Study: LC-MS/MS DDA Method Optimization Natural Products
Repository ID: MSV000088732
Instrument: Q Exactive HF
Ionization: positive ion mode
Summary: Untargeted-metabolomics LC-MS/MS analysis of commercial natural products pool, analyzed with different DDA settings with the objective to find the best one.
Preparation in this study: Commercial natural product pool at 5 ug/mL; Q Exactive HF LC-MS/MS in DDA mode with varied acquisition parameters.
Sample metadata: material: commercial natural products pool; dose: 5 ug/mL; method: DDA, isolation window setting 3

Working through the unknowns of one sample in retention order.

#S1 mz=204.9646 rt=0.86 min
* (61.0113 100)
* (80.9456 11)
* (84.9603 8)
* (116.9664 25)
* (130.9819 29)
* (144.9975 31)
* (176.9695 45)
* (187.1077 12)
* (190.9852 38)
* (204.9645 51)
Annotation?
Likely inorganic or metal-containing ion.

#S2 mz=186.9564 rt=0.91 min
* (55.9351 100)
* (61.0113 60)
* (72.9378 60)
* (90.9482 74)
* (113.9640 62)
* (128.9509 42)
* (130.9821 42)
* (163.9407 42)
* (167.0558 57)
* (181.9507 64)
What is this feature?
Likely inorganic or metal-containing ion.

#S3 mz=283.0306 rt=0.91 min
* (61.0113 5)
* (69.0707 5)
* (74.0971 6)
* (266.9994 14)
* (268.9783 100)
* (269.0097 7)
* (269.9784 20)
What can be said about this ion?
Likely inorganic or metal-containing ion. This scan alone may not settle the call.

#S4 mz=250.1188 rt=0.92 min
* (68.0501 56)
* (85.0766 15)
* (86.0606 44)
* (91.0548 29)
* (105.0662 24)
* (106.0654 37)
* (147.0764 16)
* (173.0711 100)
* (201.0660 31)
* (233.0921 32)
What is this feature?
C12H16N3O3+; most likely C12H12N2O3 as [M+NH4]+. No structure assigned.
Peak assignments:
m/z 68.0501 C4H6N+
m/z 85.0766 C4H9N2+
m/z 86.0606 C4H8NO+
m/z 91.0548 C7H7+
m/z 105.0662 C3H9N2O2+
m/z 106.0654 C7H8N+
m/z 147.0764 C5H11N2O3+
m/z 173.0711 C10H9N2O+ (C2H7NO2 lost)
m/z 201.0660 C11H9N2O2+ (CH7NO lost)
m/z 233.0921 C12H13N2O3+ (NH3 lost)

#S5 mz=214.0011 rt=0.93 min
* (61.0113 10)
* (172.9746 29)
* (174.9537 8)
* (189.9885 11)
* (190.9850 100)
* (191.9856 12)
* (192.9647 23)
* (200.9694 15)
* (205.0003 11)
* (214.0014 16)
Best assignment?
Likely inorganic or metal-containing ion.

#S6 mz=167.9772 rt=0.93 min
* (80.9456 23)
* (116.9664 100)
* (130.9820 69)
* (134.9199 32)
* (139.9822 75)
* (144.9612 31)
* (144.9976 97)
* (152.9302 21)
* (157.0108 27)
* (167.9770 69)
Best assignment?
Likely inorganic or metal-containing ion.

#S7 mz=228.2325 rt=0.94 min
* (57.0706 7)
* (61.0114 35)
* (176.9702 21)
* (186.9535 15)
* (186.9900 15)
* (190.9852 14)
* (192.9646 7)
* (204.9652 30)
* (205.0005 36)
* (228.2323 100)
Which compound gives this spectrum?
Best ion formula, uncertain: C14H30NO+. Some main peaks are unassigned, so the spectrum may be mixed.

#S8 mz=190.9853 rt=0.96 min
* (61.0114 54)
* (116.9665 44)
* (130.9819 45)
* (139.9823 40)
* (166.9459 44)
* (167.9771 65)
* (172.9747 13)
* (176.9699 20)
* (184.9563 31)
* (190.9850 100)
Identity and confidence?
Likely inorganic or metal-containing ion.
